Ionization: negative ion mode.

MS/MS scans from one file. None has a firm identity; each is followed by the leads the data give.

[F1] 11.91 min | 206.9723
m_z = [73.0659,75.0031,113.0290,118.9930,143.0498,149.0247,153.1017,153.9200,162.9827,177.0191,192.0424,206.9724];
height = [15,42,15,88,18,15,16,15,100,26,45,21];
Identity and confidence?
Neutral losses: CO2 to 162.9827.

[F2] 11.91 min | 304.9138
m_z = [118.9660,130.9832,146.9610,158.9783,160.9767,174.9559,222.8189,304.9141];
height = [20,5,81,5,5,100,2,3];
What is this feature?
Likely inorganic or metal-containing ion.

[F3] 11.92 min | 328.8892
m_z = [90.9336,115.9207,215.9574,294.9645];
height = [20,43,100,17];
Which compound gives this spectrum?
Likely inorganic or metal-containing ion.

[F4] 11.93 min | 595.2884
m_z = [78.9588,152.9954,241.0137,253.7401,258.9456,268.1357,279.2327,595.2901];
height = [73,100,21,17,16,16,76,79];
label = ["O3P-","C3H6O5P-","","","","","C18H31O2-","C27H48O12P- precursor"]
What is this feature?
Likely the lipid LPI 18:2 (C27H49O12P, [M-H]-).

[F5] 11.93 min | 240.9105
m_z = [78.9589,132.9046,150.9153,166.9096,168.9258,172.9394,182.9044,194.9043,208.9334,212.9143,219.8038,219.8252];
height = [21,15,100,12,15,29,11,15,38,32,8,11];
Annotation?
Likely inorganic or metal-containing ion.

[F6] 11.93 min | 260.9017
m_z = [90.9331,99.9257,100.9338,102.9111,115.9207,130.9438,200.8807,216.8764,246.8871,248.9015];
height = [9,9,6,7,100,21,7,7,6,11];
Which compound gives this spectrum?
Likely inorganic or metal-containing ion.

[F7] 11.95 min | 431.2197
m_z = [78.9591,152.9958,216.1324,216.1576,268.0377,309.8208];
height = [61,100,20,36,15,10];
label = ["O3P-","C3H6O5P-","","","",""]
Annotation?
Likely the lipid LPA 18:3 (C21H37O7P, [M-H]-).

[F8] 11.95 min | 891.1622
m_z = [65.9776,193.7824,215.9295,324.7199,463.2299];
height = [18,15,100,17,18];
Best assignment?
Best ion formula, uncertain: C42H35O22-. This ion alone may not settle the call. Much of the strong signal is not assigned to this ion.

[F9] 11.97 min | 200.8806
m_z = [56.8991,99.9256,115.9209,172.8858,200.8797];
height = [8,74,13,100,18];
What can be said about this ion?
Likely inorganic or metal-containing ion.

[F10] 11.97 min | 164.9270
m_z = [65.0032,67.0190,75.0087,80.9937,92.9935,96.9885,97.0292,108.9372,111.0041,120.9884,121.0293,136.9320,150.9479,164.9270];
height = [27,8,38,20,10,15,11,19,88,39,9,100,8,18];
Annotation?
Neutral losses: CO to 136.9320.

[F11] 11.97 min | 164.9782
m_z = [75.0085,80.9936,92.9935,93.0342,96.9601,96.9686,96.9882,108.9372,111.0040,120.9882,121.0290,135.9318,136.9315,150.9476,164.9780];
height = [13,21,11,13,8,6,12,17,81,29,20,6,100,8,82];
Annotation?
Neutral losses: CO2 to 120.9882.

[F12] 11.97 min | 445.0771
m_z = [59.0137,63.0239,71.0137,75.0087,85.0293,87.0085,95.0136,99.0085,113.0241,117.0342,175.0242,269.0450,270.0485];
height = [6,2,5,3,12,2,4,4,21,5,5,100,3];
label = ["C2H3O2-","","C3H3O2-","","C4H5O2-","","","C4H3O3-","C5H5O3-","C8H5O-","C6H7O6-","C15H9O5- (loss of C6H8O6)",""]
What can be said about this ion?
Likely apigenin-7-O-glucuronide, O=C(O)C1OC(Oc2cc(O)c3c(=O)cc(-c4ccc(O)cc4)oc3c2)C(O)C(O)C1O or a close isomer (C21H18O11, [M-H]-). Class: Flavonoids.
Chance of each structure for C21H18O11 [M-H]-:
  5,7,2'-Trihydroxyflavone 7-glucuronide, O=C(O)C1OC(Oc2cc(O)c3c(=O)cc(-c4ccccc4O)oc3c2)C(O)C(O)C1O: 20%
  apigenin-7-O-glucuronide, O=C(O)C1OC(Oc2cc(O)c3c(=O)cc(-c4ccc(O)cc4)oc3c2)C(O)C(O)C1O: 13%
  O=C(O)C1OC(Oc2cc(O)c3c(=O)c(-c4ccc(O)cc4)coc3c2)C(O)C(O)C1O: 3%
  none of these: 64%

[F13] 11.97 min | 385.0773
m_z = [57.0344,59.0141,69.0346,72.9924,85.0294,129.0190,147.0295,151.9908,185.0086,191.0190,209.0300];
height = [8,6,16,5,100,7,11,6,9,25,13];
label = ["C3H5O-","C2H3O2- acetate or sugar cross-ring ion","C4H5O-","C2HO3-","C4H5O2-","C5H5O4-","C5H7O5-","","C7H5O6-","C6H7O7- (loss of C10H10O4)","C6H9O8- (loss of C10H8O3)"]
What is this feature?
Likely O-Feruloylgalactaric acid, COc1cc(C=CC(=O)OC(C(=O)O)C(O)C(O)C(O)C(=O)O)ccc1O (C16H18O11, [M-H]-). Class: Organooxygen compounds.
Chance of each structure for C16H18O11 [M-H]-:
  O-Feruloylgalactaric acid, COc1cc(C=CC(=O)OC(C(=O)O)C(O)C(O)C(O)C(=O)O)ccc1O: 80%
  none of these: 20%

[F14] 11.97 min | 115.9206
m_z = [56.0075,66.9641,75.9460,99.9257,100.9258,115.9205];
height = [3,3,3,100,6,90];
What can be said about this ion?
Likely inorganic or metal-containing ion.

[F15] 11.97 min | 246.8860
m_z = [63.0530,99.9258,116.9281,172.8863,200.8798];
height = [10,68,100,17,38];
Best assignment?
Likely inorganic or metal-containing ion.
